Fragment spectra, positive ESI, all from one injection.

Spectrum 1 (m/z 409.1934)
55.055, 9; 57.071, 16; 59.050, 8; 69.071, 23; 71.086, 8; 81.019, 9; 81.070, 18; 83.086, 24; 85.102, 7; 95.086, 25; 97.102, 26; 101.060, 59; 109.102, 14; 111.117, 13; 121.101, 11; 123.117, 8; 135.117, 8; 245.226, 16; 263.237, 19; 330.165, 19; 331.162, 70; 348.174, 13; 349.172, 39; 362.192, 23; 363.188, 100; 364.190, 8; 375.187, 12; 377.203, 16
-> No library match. No confident formula. Losses from the precursor: CH2O2 to 363.188. Low-mass fragments fit 101.060 C5H9O2+, 97.102 C7H13+, 95.086 C7H11+, 83.086 C6H11+, 69.071 C5H9+. Eluted at 40.6 min.

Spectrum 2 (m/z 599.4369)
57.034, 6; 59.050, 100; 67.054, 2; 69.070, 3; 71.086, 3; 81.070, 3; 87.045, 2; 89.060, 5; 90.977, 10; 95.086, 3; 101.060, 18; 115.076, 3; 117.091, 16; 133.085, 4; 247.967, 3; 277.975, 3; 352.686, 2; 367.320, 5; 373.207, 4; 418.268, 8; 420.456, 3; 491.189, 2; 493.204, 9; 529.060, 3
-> Main product ions: 101.060 C5H9O2+, 59.050 C3H7O+. [M+H]+ of C30H62O11; a weak lead is CC(O)COC(C)COC(C)COC(C)COC(C)COCC(C)OCC(C)OCC(C)OCC(C)OCC(C)O or something close to it. Confidence 0.52. Eluted at 40.6 min.
Structure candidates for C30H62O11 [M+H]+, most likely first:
PPG (10), CC(O)COC(C)COC(C)COC(C)COC(C)COC(C)COC(C)COC(C)COC(C)COC(C)CO, p=0.30
CC(O)COC(C)COC(C)COC(C)COC(C)COCC(C)OCC(C)OCC(C)OCC(C)OCC(C)O, p=0.13
none of these, p=0.57

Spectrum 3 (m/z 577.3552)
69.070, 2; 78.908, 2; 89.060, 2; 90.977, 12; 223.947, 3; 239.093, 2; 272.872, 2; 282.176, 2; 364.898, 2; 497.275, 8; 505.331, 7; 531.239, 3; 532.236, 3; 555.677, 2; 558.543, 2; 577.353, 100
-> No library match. No confident formula. Low-mass fragments fit 89.060 C4H9O2+, 69.070 C5H9+. Eluted at 40.6 min.

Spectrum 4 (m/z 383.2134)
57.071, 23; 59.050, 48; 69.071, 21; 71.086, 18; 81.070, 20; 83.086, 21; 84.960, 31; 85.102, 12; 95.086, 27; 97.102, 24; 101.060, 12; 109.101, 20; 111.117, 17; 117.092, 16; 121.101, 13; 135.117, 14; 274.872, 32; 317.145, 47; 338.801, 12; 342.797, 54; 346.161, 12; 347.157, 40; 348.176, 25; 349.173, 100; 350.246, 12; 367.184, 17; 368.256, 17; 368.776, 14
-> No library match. No confident formula. Losses from the precursor: H2O + NH3 to 348.176. Low-mass fragments fit 109.101 C8H13+, 97.102 C7H13+, 95.086 C7H11+, 83.086 C6H11+, 81.070 C6H9+. Eluted at 40.6 min.

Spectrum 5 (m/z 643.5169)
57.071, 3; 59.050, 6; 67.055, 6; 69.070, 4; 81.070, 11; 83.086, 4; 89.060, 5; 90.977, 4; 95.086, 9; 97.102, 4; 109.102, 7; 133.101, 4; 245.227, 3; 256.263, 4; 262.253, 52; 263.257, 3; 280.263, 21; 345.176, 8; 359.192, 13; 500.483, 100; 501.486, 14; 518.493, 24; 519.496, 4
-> Assigned ions: 518.493 C34H64NO2+, 500.483 C34H62NO+, 280.263 C18H34NO+, 109.102 C8H13+, 95.086 C7H11+, 81.070 C6H9+. [M+H]+ of C36H71N2O5P; a weak lead is CCCCCCCCCC=CCCC=CC(O)C(COP(=O)(O)CCN)NC(=O)CCCCCCCCCCCCCCC or something close to it. Likely class: Sphingolipids. Confidence 0.52. Eluted at 40.6 min.
Structure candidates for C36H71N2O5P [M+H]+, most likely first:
CCCCCCCCCC=CCCC=CC(O)C(COP(=O)(O)CCN)NC(=O)CCCCCCCCCCCCCCC, p=0.38
none of these, p=0.62

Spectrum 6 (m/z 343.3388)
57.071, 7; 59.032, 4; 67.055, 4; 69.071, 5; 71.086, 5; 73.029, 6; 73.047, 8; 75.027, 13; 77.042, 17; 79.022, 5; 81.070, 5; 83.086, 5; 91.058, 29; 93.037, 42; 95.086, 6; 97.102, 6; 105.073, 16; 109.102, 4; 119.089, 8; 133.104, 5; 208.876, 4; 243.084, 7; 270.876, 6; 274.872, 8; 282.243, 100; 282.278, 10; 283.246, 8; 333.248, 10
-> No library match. No confident formula. Low-mass fragments fit 97.102 C7H13+, 95.086 C7H11+, 83.086 C6H11+, 81.070 C6H9+, 73.029 C3H5O2+. Eluted at 40.6 min.

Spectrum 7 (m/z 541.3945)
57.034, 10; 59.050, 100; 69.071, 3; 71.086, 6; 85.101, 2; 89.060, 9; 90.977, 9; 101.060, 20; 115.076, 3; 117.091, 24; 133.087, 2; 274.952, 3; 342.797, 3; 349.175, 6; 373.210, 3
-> Main product ions: 117.091 C6H13O2+, 101.060 C5H9O2+, 59.050 C3H7O+. [M+H]+ of C27H56O10; best candidate, uncertain: PPG (9), CC(O)COC(C)COC(C)COC(C)COC(C)COC(C)COC(C)COC(C)COC(C)CO. Likely class: Organooxygen compounds. Confidence 0.62. Eluted at 40.7 min.
Structure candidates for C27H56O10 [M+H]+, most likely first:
PPG (9), CC(O)COC(C)COC(C)COC(C)COC(C)COC(C)COC(C)COC(C)COC(C)CO, p=0.62
none of these, p=0.38

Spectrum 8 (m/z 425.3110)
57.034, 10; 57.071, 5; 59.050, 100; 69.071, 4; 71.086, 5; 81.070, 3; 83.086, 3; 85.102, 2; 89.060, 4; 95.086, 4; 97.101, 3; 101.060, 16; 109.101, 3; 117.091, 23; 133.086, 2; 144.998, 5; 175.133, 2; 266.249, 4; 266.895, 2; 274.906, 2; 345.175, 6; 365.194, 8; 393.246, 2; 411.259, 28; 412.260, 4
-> Main product ions: 117.091 C6H13O2+, 101.060 C5H9O2+, 59.050 C3H7O+, 57.034 C3H5O+. [M+H]+ of C21H44O8; probably PPG (7), CC(O)COC(C)COC(C)COC(C)COC(C)COC(C)COC(C)CO or a near isomer. Likely class: Organooxygen compounds. Confidence 0.85. Eluted at 40.7 min.
Structure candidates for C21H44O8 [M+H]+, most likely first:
PPG (7), CC(O)COC(C)COC(C)COC(C)COC(C)COC(C)COC(C)CO, p=0.33
CC(O)COCC(C)OCC(C)OCC(C)OCC(C)OCC(C)OCC(C)O, p=0.06
none of these, p=0.61

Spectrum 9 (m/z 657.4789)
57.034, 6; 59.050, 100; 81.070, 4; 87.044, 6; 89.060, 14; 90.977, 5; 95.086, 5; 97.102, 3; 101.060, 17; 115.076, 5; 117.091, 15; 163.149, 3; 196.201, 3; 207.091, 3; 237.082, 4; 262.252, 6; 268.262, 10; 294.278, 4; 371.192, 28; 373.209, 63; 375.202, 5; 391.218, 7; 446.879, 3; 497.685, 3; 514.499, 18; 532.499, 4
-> Main product ions: 373.209 C15H33O10+, 59.050 C3H7O+. Likely PPG (11), CC(O)COC(C)COC(C)COC(C)COC(C)COC(C)COC(C)COC(C)COC(C)COC(C)COC(C)CO (C33H68O12, [M+H]+). Likely class: Organooxygen compounds. Confidence 0.85. Eluted at 40.7 min.
Structure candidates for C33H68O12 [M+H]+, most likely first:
PPG (11), CC(O)COC(C)COC(C)COC(C)COC(C)COC(C)COC(C)COC(C)COC(C)COC(C)COC(C)CO, p=0.85
none of these, p=0.15

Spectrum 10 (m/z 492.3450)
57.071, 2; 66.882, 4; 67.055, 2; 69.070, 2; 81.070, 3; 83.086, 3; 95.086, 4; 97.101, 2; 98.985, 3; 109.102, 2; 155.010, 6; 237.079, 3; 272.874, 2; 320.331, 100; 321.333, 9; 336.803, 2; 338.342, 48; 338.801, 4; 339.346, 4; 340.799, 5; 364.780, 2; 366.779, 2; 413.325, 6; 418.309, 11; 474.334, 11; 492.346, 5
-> Main product ions: 474.334 C25H49NO5P+, 418.309 C22H45NO4P+, 155.010 C3H8O5P+, 95.086 C7H11+. The ion is C25H51NO6P+. Eluted at 40.7 min.

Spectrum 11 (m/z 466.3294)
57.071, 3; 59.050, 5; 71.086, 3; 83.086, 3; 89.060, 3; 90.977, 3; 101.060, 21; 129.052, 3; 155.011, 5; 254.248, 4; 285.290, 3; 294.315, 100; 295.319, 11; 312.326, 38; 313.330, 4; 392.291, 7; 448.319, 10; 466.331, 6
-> Assigned ions: 448.319 C23H47NO5P+, 101.060 C5H9O2+, 59.050 C3H7O+. The ion is C23H49NO6P+. Eluted at 40.7 min.

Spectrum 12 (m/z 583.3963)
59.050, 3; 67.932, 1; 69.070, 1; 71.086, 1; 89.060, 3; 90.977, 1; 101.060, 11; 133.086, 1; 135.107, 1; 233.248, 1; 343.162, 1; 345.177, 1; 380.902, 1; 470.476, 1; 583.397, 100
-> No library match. Formula candidates: C29H60O9P+ 0.52. If right, neutral C29H59O9P, [M+H]+. Assuming C29H60O9P+: fragment formulas: 101.060 C5H9O2+, 59.050 C3H7O+. Eluted at 40.7 min.

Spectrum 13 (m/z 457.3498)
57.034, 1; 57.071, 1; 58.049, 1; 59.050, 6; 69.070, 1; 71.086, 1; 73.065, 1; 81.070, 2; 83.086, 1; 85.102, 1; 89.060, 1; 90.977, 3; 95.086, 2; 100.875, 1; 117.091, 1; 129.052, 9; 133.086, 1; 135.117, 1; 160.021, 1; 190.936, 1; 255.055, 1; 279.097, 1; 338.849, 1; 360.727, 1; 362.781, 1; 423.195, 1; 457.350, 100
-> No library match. No confident formula. Low-mass fragments fit 117.091 C6H13O2+, 95.086 C7H11+, 81.070 C6H9+, 71.086 C5H11+, 69.070 C5H9+. Eluted at 40.7 min.

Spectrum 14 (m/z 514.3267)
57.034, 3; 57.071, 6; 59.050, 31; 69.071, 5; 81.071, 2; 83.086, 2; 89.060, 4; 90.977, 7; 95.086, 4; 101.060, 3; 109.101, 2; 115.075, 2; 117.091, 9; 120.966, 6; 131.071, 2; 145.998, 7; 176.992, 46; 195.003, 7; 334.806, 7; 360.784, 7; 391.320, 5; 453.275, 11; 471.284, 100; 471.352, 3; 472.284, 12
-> Assigned ions: 453.275 C23H43NaO5P+, 195.003 C3H9NaO6P+, 176.992 C3H7NaO5P+, 145.998 C2H6NNaO3P+, 117.091 C6H13O2+, 59.050 C3H7O+. The ion is C25H50NNaO6P+. Eluted at 40.7 min.

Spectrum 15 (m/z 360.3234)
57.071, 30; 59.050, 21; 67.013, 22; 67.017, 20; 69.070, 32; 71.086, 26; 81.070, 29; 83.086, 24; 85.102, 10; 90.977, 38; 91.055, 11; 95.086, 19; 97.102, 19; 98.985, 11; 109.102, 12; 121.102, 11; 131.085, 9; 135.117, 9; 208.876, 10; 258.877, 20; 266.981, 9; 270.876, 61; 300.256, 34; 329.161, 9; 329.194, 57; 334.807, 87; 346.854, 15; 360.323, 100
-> The ion is C22H43NNaO+. This ion alone may not settle the call. Eluted at 40.7 min.

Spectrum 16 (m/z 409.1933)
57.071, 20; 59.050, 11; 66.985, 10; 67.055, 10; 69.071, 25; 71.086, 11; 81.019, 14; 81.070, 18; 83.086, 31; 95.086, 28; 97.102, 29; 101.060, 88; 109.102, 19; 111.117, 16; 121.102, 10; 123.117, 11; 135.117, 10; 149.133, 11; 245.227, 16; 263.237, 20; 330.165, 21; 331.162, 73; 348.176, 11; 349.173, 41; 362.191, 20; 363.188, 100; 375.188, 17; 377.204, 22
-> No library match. No confident formula. Losses from the precursor: CH2O2 to 363.188, C2H4O2 to 349.173. Low-mass fragments fit 101.060 C5H9O2+, 97.102 C7H13+, 95.086 C7H11+, 83.086 C6H11+, 69.071 C5H9+. Eluted at 40.7 min.

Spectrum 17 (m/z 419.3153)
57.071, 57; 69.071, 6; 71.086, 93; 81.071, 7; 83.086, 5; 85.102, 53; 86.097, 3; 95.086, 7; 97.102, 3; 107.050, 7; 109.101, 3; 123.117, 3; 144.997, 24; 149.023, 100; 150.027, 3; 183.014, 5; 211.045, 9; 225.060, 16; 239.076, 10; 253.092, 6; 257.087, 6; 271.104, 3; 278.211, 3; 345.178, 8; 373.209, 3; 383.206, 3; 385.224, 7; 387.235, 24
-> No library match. No confident formula. Low-mass fragments fit 149.023 C8H5O3+, 95.086 C7H11+, 85.102 C6H13+, 81.071 C6H9+, 71.086 C5H11+. Eluted at 40.7 min.

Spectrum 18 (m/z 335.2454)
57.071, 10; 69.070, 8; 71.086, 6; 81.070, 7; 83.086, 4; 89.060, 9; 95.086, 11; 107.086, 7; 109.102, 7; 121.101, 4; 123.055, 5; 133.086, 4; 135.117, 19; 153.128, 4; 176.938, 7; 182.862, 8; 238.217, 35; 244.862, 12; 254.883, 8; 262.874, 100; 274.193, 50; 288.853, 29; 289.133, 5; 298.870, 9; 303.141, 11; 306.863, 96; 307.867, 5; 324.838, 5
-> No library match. No confident formula. Low-mass fragments fit 135.117 C10H15+, 109.102 C8H13+, 95.086 C7H11+, 89.060 C4H9O2+, 69.070 C5H9+. Eluted at 40.7 min.

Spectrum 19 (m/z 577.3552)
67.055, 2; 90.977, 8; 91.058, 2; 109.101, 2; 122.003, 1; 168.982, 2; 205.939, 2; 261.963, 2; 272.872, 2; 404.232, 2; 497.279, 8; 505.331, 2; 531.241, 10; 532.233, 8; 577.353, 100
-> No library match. No confident formula. Low-mass fragments fit 109.101 C8H13+, 67.055 C5H7+. Eluted at 40.7 min.

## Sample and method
Sample origin: Vulcanidas insolatus
Instrument: Q Exactive
Preparation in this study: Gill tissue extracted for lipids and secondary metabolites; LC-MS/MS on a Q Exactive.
Material: gill tissue
Dataset: Bathymodiolus comp
MassIVE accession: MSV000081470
